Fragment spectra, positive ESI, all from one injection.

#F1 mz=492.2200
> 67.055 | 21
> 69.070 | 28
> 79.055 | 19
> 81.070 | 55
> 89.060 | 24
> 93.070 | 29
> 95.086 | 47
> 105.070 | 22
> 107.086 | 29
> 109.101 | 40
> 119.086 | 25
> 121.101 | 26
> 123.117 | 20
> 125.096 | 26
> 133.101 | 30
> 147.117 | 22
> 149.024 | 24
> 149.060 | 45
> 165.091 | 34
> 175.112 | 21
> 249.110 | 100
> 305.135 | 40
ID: Best ion formula, uncertain: C25H34NO9+. A better scan would help confirm this. (p = 0.72). Retention time: 3.3 min.
Peak formulas, by exact mass: 67.055 C5H7+ | 69.070 C5H9+ | 79.055 C6H7+ | 81.070 C6H9+ | 89.060 C4H9O2+ | 93.070 C7H9+ | 95.086 C7H11+ | 105.070 C8H9+ | 107.086 C8H11+ | 109.101 C8H13+ | 119.086 C9H11+ | 121.101 C9H13+ | 123.117 C9H15+ | 125.096 C8H13O+ | 133.101 C10H13+ | 147.117 C11H15+ | 149.024 C8H5O3+ | 149.060 C9H9O2+ | 165.091 C10H13O2+ | 175.112 C12H15O+

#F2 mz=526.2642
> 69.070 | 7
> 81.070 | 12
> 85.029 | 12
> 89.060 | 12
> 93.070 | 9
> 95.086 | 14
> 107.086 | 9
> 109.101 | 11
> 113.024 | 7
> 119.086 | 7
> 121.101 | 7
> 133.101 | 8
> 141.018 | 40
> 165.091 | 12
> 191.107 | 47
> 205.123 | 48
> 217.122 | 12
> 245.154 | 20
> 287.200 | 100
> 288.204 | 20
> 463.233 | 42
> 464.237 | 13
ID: C26H40NO10+; most likely C26H36O10 as [M+NH4]+. No structure assigned. (p = 0.84). Retention time: 3.5 min.
Peak formulas, by exact mass: 69.070 C5H9+ | 81.070 C6H9+ | 85.029 C4H5O2+ | 89.060 C4H9O2+ | 93.070 C7H9+ | 95.086 C7H11+ | 107.086 C8H11+ | 109.101 C8H13+ | 113.024 C5H5O3+ | 119.086 C9H11+ | 121.101 C9H13+ | 133.101 C10H13+ | 141.018 C6H5O4+ | 165.091 C10H13O2+ | 191.107 C12H15O2+ | 205.123 C13H17O2+ | 217.122 C14H17O2+ | 245.154 C16H21O2+ | 287.200 C19H27O2+ | 463.233 C25H35O8+ loss of CH5NO2

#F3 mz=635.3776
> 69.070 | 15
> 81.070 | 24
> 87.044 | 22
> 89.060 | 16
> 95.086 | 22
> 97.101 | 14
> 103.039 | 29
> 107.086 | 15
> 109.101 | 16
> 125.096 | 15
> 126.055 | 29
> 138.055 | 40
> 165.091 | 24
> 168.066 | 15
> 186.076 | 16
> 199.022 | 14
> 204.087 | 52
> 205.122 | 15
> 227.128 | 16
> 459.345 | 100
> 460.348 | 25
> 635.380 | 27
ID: Best ion formula, uncertain: C35H55O10+. A better scan would help confirm this. (p = 0.71). Retention time: 3.4 min.
Peak formulas, by exact mass: 69.070 C5H9+ | 81.070 C6H9+ | 87.044 C4H7O2+ | 95.086 C7H11+ | 97.101 C7H13+ | 103.039 C4H7O3+ | 107.086 C8H11+ | 109.101 C8H13+ | 125.096 C8H13O+ | 165.091 C10H13O2+ | 205.122 C13H17O2+ | 227.128 C12H19O4+ | 459.345 C29H47O4+ loss of C6H8O6 | 635.380 C35H55O10+ precursor

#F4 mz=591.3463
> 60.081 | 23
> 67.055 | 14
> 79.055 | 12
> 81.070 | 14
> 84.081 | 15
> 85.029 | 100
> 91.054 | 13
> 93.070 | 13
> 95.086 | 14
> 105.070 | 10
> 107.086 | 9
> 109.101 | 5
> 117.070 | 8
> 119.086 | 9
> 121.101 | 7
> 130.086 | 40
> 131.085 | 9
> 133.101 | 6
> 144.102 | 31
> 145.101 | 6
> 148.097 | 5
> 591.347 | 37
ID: Best ion formula, uncertain: C32H51N2O6S+. This ion alone may not settle the call. (p = 0.68). Retention time: 3.3 min.
Peak formulas, by exact mass: 60.081 C3H10N+ | 67.055 C5H7+ | 79.055 C6H7+ | 81.070 C6H9+ | 84.081 C5H10N+ | 85.029 C4H5O2+ | 91.054 C7H7+ | 93.070 C7H9+ | 95.086 C7H11+ | 105.070 C8H9+ | 107.086 C8H11+ | 109.101 C8H13+ | 117.070 C9H9+ | 119.086 C9H11+ | 121.101 C9H13+ | 130.086 C6H12NO2+ | 131.085 C10H11+ | 133.101 C10H13+ | 144.102 C7H14NO2+ | 145.101 C11H13+ | 148.097 C6H14NO3+ | 591.347 C32H51N2O6S+ precursor

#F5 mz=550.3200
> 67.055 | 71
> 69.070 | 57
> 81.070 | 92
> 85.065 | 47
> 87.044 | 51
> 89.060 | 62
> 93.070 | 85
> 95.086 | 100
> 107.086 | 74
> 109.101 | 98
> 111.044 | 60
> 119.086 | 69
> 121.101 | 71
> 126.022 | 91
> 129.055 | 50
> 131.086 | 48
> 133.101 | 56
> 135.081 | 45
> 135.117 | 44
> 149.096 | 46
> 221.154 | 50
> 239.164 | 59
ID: Best ion formula, uncertain: C30H48NO6S+. (p = 0.80). Retention time: 3.4 min.
Peak formulas, by exact mass: 67.055 C5H7+ | 69.070 C5H9+ | 81.070 C6H9+ | 85.065 C5H9O+ | 87.044 C4H7O2+ | 93.070 C7H9+ | 95.086 C7H11+ | 107.086 C8H11+ | 109.101 C8H13+ | 111.044 C6H7O2+ | 119.086 C9H11+ | 121.101 C9H13+ | 126.022 C2H8NO3S+ | 129.055 C6H9O3+ | 131.086 C10H11+ | 133.101 C10H13+ | 135.081 C9H11O+ | 135.117 C10H15+ | 149.096 C10H13O+ | 221.154 C14H21O2+ | 239.164 C14H23O3+

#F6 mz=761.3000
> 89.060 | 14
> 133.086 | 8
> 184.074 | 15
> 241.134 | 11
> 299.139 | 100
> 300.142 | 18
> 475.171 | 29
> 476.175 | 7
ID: Tentatively Bilirubin glucuronide, C=CC1=C(C)C(=Cc2[nH]c(Cc3[nH]c(C=C4NC(=O)C(C)=C4C=C)c(C)c3CCC(=O)O)c(CCC(=O)OC3OC(C(=O)O)C(O)C(O)C3O)c2C)NC1=O or a related isomer (C39H44N4O12, [M+H]+). (p = 0.52). Retention time: 3.4 min.
Peak formulas, by exact mass: 89.060 C4H9O2+ | 133.086 C6H13O3+ | 241.134 C15H17N2O+ | 299.139 C17H19N2O3+ | 475.171 C23H27N2O9+
Candidates for C39H44N4O12 [M+H]+, with the chance of each: Bilirubin glucuronide, C=CC1=C(C)C(=Cc2[nH]c(Cc3[nH]c(C=C4NC(=O)C(C)=C4C=C)c(C)c3CCC(=O)O)c(CCC(=O)OC3OC(C(=O)O)C(O)C(O)C3O)c2C)NC1=O, p=23% | mono(glucosyluronic acid)bilirubin, C=CC1=C(C)C(=Cc2[nH]c(Cc3[nH]c(C=C4NC(=O)C(C)=C4C=C)c(C)c3CCC(=O)OC3OC(C(=O)O)C(O)C(O)C3O)c(CCC(=O)O)c2C)NC1=O, p=21% | C=CC1=C(C)C(=Cc2[nH]c(Cc3[nH]c(C=C4NC(=O)C(C)=C4C=C)c(C)c3CCC(=O)O)c(CCC(=O)OC3C(O)C(O)OC(C(=O)O)C3O)c2C)NC1=O, p=3% | C=CC1=C(C)C(=Cc2[nH]c(Cc3[nH]c(C=C4NC(=O)C(C)=C4C=C)c(C)c3CCC(=O)O)c(CCC(=O)OC3C(O)OC(C(=O)O)C(O)C3O)c2C)NC1=O, p=3% | none of these, p=50%

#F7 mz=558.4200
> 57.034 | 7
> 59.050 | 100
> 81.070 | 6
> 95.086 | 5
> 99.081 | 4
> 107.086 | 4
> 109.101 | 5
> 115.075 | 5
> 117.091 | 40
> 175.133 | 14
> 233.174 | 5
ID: Likely PPG (9), CC(O)COC(C)COC(C)COC(C)COC(C)COC(C)COC(C)COC(C)COC(C)CO (C27H56O10, [M+NH4]+). (p = 0.89). Retention time: 3.3 min.
Peak formulas, by exact mass: 57.034 C3H5O+ | 59.050 C3H7O+ | 81.070 C6H9+ | 95.086 C7H11+ | 99.081 C6H11O+ | 107.086 C8H11+ | 109.101 C8H13+ | 115.075 C6H11O2+ | 117.091 C6H13O2+ | 175.133 C9H19O3+ | 233.174 C12H25O4+
Candidates for C27H56O10 [M+NH4]+, with the chance of each: PPG (9), CC(O)COC(C)COC(C)COC(C)COC(C)COC(C)COC(C)COC(C)COC(C)CO, p=89% | none of these, p=11%

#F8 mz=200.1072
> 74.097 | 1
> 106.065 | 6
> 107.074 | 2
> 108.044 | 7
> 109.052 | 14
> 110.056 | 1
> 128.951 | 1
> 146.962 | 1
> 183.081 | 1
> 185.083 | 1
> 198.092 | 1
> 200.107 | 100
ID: C13H14NO+; most likely C13H13NO as [M+H]+. No structure assigned. (p = 1.00). Retention time: 3.3 min.
Peak formulas, by exact mass: 106.065 C7H8N+ loss of C6H6O | 107.074 C7H9N+• | 108.044 C6H6NO+ loss of C7H8 | 109.052 C6H7NO+• | 183.081 C13H11O+ loss of NH3 | 200.107 C13H14NO+ precursor
Candidates for C13H13NO [M+H]+, with the chance of each: p-(p-Toluidino)phenol, Cc1ccc(Nc2ccc(O)cc2)cc1, p=16% | 4-(2-methylanilino)phenol, Cc1ccccc1Nc1ccc(O)cc1, p=3% | none of these, p=81%

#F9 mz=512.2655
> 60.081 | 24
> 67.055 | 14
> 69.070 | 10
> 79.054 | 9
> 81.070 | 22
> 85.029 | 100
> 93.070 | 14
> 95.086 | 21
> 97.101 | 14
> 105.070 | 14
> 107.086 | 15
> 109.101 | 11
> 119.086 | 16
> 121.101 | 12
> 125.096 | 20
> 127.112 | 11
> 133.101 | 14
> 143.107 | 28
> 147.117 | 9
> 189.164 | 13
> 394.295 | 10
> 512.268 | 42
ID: Candidate ion formulas, none certain: C29H38NO7+ (96% of fragment height); C26H42NO7S+ (100% of fragment height). Under C29H38NO7+: assigned ions: 189.164 C14H21+, 147.117 C11H15+, 143.107 C8H15O2+, 133.101 C10H13+, 127.112 C8H15O+, 125.096 C8H13O+, 121.101 C9H13+, 119.086 C9H11+, 109.101 C8H13+, 107.086 C8H11+, 105.070 C8H9+, 97.101 C7H13+, 95.086 C7H11+, 93.070 C7H9+, 85.029 C4H5O2+, 81.070 C6H9+, 79.054 C6H7+, 69.070 C5H9+, 67.055 C5H7+, 60.081 C3H10N+. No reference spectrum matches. Retention time: 3.3 min.

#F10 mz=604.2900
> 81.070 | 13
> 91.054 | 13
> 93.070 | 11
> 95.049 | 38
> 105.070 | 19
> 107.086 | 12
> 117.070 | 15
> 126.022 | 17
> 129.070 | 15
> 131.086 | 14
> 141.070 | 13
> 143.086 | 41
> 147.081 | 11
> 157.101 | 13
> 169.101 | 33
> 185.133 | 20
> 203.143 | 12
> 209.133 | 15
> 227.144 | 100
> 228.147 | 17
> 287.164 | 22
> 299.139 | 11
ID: Low-mass fragments fit 169.101 C13H13+, 157.101 C12H13+, 143.086 C11H11+, 141.070 C11H9+, 131.086 C10H11+, 129.070 C10H9+, 117.070 C9H9+, 107.086 C8H11+, 105.070 C8H9+, 93.070 C7H9+, 91.054 C7H7+, 81.070 C6H9+. No formula scored well. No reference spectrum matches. Retention time: 3.4 min.

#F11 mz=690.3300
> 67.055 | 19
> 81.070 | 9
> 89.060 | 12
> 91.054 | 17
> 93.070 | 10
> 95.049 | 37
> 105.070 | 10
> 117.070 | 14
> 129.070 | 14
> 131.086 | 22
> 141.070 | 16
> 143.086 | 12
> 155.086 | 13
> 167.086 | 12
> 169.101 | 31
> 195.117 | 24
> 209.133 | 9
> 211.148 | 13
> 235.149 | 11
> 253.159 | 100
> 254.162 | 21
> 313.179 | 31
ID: C32H52NO15+; most likely C32H48O15 as [M+NH4]+. No structure assigned. (p = 0.82). Retention time: 3.5 min.
Peak formulas, by exact mass: 67.055 C5H7+ | 81.070 C6H9+ | 89.060 C4H9O2+ | 91.054 C7H7+ | 93.070 C7H9+ | 95.049 C6H7O+ | 105.070 C8H9+ | 117.070 C9H9+ | 129.070 C10H9+ | 131.086 C10H11+ | 141.070 C11H9+ | 143.086 C11H11+ | 155.086 C12H11+ | 167.086 C13H11+ | 169.101 C13H13+ | 195.117 C15H15+ | 209.133 C16H17+ | 211.148 C16H19+ | 235.149 C18H19+ | 253.159 C18H21O+ | 313.179 C20H25O3+

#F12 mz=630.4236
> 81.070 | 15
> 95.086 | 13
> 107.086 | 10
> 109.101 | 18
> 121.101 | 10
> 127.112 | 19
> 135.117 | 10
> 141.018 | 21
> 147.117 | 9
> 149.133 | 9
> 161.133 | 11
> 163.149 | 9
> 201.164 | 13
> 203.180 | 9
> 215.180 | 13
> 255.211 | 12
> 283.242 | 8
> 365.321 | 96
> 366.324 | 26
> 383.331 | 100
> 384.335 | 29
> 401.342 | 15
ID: Best ion formula, uncertain: C33H60NO10+. This ion alone may not settle the call. Retention time: 3.3 min.

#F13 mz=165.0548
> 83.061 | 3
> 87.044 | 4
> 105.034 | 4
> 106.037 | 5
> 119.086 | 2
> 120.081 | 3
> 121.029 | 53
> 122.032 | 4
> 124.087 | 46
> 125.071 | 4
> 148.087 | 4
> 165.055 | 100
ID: Best ion formula, uncertain: C9H9O3+. (p = 0.67). Retention time: 3.3 min.
Peak formulas, by exact mass: 105.034 C7H5O+ loss of C2H4O2 | 121.029 C7H5O2+ loss of C2H4O | 165.055 C9H9O3+ precursor

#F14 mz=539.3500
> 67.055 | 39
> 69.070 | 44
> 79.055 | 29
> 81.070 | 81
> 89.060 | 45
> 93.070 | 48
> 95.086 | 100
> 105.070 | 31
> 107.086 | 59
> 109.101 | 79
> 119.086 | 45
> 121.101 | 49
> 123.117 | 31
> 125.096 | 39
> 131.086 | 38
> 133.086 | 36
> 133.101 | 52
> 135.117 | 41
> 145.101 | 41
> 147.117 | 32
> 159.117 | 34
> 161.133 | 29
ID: Best ion formula, uncertain: C30H52O6P+. (p = 0.53). Retention time: 3.4 min.
Peak formulas, by exact mass: 67.055 C5H7+ | 69.070 C5H9+ | 79.055 C6H7+ | 81.070 C6H9+ | 93.070 C7H9+ | 95.086 C7H11+ | 105.070 C8H9+ | 107.086 C8H11+ | 109.101 C8H13+ | 119.086 C9H11+ | 121.101 C9H13+ | 123.117 C9H15+ | 125.096 C8H13O+ | 131.086 C10H11+ | 133.101 C10H13+ | 135.117 C10H15+ | 145.101 C11H13+ | 147.117 C11H15+ | 159.117 C12H15+ | 161.133 C12H17+

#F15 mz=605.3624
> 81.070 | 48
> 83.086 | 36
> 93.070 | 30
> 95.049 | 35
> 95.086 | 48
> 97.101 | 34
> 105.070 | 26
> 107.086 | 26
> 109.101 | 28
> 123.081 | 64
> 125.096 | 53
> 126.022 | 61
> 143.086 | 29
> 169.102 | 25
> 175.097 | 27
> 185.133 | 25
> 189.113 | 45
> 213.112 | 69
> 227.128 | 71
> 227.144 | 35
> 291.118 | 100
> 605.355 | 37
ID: Low-mass fragments fit 169.102 C13H13+, 143.086 C11H11+, 109.101 C8H13+, 107.086 C8H11+, 105.070 C8H9+, 97.101 C7H13+, 95.086 C7H11+, 93.070 C7H9+, 83.086 C6H11+, 81.070 C6H9+. Candidate ion formulas, none certain: C41H49O4+ (94% of fragment height). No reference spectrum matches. Retention time: 3.5 min.

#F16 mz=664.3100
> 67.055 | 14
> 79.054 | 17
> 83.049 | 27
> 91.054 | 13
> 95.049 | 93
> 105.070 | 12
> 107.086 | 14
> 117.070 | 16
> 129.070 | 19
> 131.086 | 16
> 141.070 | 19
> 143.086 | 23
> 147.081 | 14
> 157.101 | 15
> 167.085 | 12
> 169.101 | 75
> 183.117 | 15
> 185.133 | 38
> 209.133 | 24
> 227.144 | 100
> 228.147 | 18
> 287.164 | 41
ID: Best ion formula, uncertain: C37H46NO10+. A better scan would help confirm this. (p = 0.57). Retention time: 3.4 min.
Peak formulas, by exact mass: 67.055 C5H7+ | 79.054 C6H7+ | 83.049 C5H7O+ | 91.054 C7H7+ | 95.049 C6H7O+ | 105.070 C8H9+ | 107.086 C8H11+ | 117.070 C9H9+ | 129.070 C10H9+ | 131.086 C10H11+ | 141.070 C11H9+ | 143.086 C11H11+ | 147.081 C10H11O+ | 157.101 C12H13+ | 167.085 C13H11+ | 169.101 C13H13+ | 183.117 C14H15+ | 185.133 C14H17+ | 209.133 C16H17+ | 227.144 C16H19O+ | 287.164 C18H23O3+

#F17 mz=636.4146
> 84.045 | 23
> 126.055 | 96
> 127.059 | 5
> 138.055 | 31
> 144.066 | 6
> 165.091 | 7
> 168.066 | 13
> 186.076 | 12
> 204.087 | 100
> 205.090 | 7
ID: Low-mass fragments fit 144.066 C6H10NO3+, 84.045 C4H6NO+. Commonly read as 84.045 (glutamate or glutamine fragment), though other structures fit. No formula scored well. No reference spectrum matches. Retention time: 3.3 min.

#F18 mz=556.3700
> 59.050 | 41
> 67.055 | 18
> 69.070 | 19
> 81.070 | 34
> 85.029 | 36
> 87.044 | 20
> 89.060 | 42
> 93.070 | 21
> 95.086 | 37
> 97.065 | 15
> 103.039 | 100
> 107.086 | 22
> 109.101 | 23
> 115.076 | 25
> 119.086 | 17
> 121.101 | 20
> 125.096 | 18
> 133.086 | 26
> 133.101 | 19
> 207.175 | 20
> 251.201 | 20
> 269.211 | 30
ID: Low-mass fragments fit 133.101 C10H13+, 121.101 C9H13+, 119.086 C9H11+, 109.101 C8H13+, 107.086 C8H11+, 103.039 C4H7O3+, 95.086 C7H11+, 93.070 C7H9+, 89.060 C4H9O2+, 87.044 C4H7O2+, 85.029 C4H5O2+, 81.070 C6H9+, 69.070 C5H9+, 67.055 C5H7+, 59.050 C3H7O+. Commonly read as 89.060 (polyethylene glycol unit), though other structures fit. Candidate ion formulas, none certain: C26H54NO11+ (100% of fragment height). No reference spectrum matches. Retention time: 3.4 min.

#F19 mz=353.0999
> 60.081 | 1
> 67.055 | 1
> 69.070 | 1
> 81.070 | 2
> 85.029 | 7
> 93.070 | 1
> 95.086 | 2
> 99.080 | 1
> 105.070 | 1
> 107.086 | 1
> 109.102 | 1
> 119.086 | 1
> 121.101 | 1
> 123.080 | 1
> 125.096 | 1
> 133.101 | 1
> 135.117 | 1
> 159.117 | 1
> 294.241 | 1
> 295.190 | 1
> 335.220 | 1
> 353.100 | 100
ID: Best ion formula, uncertain: C18H18NaO6+. (p = 0.63). Retention time: 3.3 min.
Peak formulas, by exact mass: 67.055 C5H7+ | 69.070 C5H9+ | 81.070 C6H9+ | 85.029 C4H5O2+ | 93.070 C7H9+ | 95.086 C7H11+ | 99.080 C6H11O+ | 105.070 C8H9+ | 107.086 C8H11+ | 109.102 C8H13+ | 119.086 C9H11+ | 121.101 C9H13+ | 123.080 C8H11O+ | 125.096 C8H13O+ | 133.101 C10H13+ | 135.117 C10H15+ | 159.117 C12H15+ loss of C6H3NaO6 | 353.100 C18H18NaO6+ precursor

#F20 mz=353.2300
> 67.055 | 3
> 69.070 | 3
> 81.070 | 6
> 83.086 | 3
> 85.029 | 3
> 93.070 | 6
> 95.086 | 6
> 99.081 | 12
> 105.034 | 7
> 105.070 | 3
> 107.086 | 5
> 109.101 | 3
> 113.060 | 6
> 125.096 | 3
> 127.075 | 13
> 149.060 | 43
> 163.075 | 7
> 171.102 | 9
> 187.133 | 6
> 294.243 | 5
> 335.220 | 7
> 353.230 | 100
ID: Best ion formula, uncertain: C18H34NaO5+. (p = 0.79). Retention time: 3.4 min.
Peak formulas, by exact mass: 67.055 C5H7+ | 69.070 C5H9+ | 81.070 C6H9+ | 83.086 C6H11+ | 85.029 C4H5O2+ | 93.070 C7H9+ | 95.086 C7H11+ | 99.081 C6H11O+ | 105.034 C7H5O+ | 105.070 C8H9+ | 107.086 C8H11+ | 109.101 C8H13+ | 113.060 C6H9O2+ | 125.096 C8H13O+ | 127.075 C7H11O2+ | 149.060 C9H9O2+ | 163.075 C10H11O2+ loss of C8H23NaO3 | 171.102 C9H15O3+ loss of C9H19NaO2 | 187.133 C10H19O3+ loss of C8H15NaO2 | 335.220 C18H32NaO4+ loss of H2O | 353.230 C18H34NaO5+ precursor

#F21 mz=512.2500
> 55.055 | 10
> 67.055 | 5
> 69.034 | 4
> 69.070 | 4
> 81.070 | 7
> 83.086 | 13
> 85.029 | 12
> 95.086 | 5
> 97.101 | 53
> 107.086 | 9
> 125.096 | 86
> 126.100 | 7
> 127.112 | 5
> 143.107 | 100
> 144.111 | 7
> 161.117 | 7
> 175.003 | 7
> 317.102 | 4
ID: Candidate ion formulas, none certain: C25H38NO10+ (87% of fragment height). Top candidate: [M+NH4]+ of C25H34O10. Under C25H38NO10+: peaks explained: 161.117 C8H17O3+, 143.107 C8H15O2+, 127.112 C8H15O+, 125.096 C8H13O+, 107.086 C8H11+, 97.101 C7H13+, 95.086 C7H11+, 85.029 C4H5O2+, 83.086 C6H11+, 81.070 C6H9+, 69.070 C5H9+, 69.034 C4H5O+, 67.055 C5H7+, 55.055 C4H7+. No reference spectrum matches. Retention time: 3.4 min.

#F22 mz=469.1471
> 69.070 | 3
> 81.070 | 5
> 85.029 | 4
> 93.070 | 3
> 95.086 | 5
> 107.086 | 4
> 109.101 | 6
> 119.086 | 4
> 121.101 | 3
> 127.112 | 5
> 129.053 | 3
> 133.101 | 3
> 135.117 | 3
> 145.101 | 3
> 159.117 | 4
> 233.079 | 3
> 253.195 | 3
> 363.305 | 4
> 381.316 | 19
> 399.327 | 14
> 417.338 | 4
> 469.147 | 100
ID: C23H26NaO9+; most likely C23H26O9 as [M+Na]+. No structure assigned. This ion alone may not settle the call. (p = 0.93). Retention time: 3.3 min.
Peak formulas, by exact mass: 69.070 C5H9+ | 81.070 C6H9+ | 85.029 C4H5O2+ | 93.070 C7H9+ | 95.086 C7H11+ | 107.086 C8H11+ | 109.101 C8H13+ | 119.086 C9H11+ | 121.101 C9H13+ | 127.112 C8H15O+ | 129.053 C4H10NaO3+ | 133.101 C10H13+ | 135.117 C10H15+ | 145.101 C11H13+ | 159.117 C12H15+ | 233.079 C11H14NaO4+ | 253.195 C19H25+ | 469.147 C23H26NaO9+ precursor

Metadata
Sample origin: Homo sapiens
MS platform: Q Exactive
Extract: ethanol-water (9:1)
Material: feces
Method: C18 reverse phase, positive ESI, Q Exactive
Time: day 7
